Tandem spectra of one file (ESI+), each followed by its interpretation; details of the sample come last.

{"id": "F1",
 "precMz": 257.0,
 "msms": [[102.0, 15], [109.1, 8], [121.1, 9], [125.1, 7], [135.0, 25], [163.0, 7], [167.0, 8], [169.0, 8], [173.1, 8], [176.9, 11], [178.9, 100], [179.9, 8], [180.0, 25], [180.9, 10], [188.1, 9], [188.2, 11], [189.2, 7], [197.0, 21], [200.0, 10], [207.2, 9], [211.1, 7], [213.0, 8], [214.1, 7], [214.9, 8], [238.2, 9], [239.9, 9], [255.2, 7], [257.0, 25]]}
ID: Likely inorganic or metal-containing ion. This scan alone may not settle the call. (p = 0.75). RT = 108 s

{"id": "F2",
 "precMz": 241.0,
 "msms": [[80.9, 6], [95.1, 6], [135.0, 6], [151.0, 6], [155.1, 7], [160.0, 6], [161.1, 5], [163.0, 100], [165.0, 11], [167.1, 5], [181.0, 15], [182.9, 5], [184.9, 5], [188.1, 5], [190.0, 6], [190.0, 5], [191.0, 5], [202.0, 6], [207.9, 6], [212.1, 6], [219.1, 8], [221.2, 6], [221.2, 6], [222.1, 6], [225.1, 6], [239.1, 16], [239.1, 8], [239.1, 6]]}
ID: Likely inorganic or metal-containing ion. This scan alone may not settle the call. (p = 0.72). RT = 164 s

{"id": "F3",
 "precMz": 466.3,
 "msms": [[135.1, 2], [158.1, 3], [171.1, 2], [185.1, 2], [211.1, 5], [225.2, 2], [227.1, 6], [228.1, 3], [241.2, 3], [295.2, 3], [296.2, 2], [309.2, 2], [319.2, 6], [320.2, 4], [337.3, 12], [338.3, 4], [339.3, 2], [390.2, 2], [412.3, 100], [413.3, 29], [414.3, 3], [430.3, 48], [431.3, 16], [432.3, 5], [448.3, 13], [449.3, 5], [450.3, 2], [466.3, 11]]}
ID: Likely glycocholic acid, CC(CCC(=O)NCC(=O)O)C1CCC2C3C(O)CC4CC(O)CCC4(C)C3CC(O)C12C (C26H43NO6, [M+H]+). Likely class: Steroids and steroid derivatives. (p = 0.79). RT = 181 s.
Candidates for C26H43NO6 [M+H]+, with the chance of each: glycocholic acid, CC(CCC(=O)NCC(=O)O)C1CCC2C3C(O)CC4CC(O)CCC4(C)C3CC(O)C12C 0.79; CC(CCC(=O)NCC(=O)O)C1CCC2C3(O)CCC4CC(O)CCC4(C)C3CC(O)C12C 0.09; not listed 0.12

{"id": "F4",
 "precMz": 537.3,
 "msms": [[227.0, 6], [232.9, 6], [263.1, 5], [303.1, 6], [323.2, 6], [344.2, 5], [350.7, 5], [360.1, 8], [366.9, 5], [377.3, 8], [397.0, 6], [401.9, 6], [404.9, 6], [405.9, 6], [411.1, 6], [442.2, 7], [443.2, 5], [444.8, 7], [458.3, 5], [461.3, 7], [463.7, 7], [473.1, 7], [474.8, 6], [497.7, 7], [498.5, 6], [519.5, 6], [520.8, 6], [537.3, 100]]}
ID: Best ion formula, uncertain: C28H50NaO8+. This scan alone may not settle the call. RT = 332 s

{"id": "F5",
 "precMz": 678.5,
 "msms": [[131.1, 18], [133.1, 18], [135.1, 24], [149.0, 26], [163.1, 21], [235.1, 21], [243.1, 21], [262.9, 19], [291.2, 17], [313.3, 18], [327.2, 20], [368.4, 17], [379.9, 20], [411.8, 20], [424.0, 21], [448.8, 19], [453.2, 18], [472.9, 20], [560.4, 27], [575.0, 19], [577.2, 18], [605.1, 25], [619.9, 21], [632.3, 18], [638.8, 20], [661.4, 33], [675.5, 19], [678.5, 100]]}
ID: Best ion formula, uncertain: C35H68NO11+. This scan alone may not settle the call. RT = 378 s

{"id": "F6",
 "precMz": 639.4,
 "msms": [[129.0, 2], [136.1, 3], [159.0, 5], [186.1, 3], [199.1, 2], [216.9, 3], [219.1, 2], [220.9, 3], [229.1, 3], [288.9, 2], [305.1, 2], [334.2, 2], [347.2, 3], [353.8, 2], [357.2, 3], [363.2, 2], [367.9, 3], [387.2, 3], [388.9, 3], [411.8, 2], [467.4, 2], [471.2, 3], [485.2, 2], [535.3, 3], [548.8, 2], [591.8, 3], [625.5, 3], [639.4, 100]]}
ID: Best ion formula, uncertain: C33H60NaO10+. This ion alone may not settle the call. RT = 379 s

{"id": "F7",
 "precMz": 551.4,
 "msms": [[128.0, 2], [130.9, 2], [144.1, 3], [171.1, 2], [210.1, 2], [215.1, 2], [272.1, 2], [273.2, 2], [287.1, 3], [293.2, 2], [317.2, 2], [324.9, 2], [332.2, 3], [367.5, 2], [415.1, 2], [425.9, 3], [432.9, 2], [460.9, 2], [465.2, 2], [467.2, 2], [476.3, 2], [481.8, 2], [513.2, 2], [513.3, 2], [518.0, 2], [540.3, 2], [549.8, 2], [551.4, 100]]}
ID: Best ion formula, uncertain: C29H52NaO8+. This ion alone may not settle the call. RT = 382 s

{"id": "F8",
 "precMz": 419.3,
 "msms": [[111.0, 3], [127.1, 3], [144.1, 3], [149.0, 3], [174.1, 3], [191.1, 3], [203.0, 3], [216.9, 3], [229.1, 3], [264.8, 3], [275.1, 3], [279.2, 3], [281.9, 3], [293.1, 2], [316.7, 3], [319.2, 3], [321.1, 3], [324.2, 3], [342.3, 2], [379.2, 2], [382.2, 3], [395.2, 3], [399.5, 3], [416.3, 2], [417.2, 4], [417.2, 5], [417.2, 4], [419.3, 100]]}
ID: Best ion formula, uncertain: C23H40NaO5+. This ion alone may not settle the call. RT = 389 s

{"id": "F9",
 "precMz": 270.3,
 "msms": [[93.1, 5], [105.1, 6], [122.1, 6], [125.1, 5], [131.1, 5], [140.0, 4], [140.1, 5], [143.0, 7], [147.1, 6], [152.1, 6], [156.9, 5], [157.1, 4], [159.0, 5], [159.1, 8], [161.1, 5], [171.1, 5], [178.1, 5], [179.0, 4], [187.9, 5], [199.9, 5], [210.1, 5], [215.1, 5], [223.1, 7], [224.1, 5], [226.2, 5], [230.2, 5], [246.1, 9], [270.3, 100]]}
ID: Best ion formula, uncertain: C18H40N+. This scan alone may not settle the call. RT = 399 s

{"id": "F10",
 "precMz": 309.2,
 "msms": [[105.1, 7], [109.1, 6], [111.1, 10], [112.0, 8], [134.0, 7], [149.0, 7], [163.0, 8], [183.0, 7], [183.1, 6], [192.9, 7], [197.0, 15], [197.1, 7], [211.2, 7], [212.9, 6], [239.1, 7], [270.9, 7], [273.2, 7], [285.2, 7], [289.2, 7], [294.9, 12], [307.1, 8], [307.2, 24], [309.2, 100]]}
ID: Composition C16H30NaO4+; not identified further. This scan alone may not settle the call. RT = 414 s

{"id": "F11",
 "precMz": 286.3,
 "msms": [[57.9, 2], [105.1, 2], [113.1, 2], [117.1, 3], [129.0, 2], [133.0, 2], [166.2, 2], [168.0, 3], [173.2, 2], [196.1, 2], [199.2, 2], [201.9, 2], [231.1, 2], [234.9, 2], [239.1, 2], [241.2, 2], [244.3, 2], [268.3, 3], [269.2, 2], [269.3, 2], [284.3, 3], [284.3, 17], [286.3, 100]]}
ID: Composition C18H40NO+; not identified further. This scan alone may not settle the call. RT = 424 s

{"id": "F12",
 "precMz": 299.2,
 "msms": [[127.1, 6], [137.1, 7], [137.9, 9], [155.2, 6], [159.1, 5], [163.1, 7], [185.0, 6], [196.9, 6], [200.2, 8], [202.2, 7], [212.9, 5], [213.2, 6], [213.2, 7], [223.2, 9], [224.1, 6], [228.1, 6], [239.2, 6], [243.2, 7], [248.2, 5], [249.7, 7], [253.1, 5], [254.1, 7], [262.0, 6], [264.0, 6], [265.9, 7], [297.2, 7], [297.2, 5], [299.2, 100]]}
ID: Composition C18H28NaO2+; not identified further. This ion alone may not settle the call. RT = 429 s

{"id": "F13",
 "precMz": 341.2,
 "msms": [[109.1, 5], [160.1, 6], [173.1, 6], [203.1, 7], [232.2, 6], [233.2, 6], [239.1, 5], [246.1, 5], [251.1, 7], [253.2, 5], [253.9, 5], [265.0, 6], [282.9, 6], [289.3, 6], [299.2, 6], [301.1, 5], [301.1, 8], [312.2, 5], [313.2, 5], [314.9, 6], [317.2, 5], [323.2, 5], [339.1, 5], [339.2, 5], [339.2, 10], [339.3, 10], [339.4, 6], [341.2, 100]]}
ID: Best ion formula, uncertain: C21H34NaO2+. This ion alone may not settle the call. RT = 474 s

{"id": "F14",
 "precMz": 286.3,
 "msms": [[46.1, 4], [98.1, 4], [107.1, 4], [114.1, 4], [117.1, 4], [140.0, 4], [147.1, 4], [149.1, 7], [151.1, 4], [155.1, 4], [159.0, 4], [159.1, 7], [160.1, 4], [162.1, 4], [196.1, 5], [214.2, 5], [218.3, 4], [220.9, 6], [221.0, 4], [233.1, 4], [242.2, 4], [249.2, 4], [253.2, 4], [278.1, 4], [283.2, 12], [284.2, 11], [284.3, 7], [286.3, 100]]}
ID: Best ion formula, uncertain: C18H40NO+. This scan alone may not settle the call. RT = 489 s

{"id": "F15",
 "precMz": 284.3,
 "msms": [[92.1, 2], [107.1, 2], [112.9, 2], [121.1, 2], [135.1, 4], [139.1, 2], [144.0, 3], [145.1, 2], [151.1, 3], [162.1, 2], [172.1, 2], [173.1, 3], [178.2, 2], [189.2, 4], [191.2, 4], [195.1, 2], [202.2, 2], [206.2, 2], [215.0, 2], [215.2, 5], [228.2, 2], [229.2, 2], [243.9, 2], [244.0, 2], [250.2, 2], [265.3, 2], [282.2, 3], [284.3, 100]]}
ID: Best ion formula, uncertain: C18H38NO+. This scan alone may not settle the call. RT = 538 s

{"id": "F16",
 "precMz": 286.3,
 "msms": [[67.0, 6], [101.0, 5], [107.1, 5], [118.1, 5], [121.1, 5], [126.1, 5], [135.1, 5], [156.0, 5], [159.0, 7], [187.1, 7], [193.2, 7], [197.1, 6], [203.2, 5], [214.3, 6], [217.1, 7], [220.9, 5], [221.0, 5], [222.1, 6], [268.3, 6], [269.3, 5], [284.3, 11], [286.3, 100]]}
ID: Best ion formula, uncertain: C18H40NO+. This scan alone may not settle the call. RT = 544 s

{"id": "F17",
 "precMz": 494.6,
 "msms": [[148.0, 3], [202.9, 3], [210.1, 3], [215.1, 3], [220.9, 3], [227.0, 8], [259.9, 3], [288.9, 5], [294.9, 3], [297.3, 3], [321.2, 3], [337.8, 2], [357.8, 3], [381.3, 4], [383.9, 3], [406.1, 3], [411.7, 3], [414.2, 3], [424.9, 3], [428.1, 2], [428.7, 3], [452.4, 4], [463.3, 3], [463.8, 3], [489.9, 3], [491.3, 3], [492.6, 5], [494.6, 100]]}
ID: Best ion formula, uncertain: C34H72N+. This scan alone may not settle the call. RT = 550 s

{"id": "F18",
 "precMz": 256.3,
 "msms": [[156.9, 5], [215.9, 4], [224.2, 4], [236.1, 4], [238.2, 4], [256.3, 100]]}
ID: Best ion formula, uncertain: C16H34NO+. This scan alone may not settle the call. RT = 550 s

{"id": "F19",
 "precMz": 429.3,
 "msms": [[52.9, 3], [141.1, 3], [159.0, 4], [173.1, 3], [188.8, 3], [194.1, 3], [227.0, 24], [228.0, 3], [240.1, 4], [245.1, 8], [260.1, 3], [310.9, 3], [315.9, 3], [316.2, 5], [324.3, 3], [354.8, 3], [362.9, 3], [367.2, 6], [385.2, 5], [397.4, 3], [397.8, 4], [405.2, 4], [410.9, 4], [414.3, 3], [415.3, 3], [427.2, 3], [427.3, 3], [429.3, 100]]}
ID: Best ion formula, uncertain: C28H45O3+. This scan alone may not settle the call. RT = 562 s

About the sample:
Sample origin: Cyanobacteria
Acquired on: maXis
Study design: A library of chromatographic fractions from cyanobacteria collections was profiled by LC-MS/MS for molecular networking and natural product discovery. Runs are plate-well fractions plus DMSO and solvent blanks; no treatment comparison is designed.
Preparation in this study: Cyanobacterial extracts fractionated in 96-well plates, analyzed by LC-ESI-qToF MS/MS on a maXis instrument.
Method: LC-ESI-qToF MS/MS, maXis
Project: Cyanobacteria
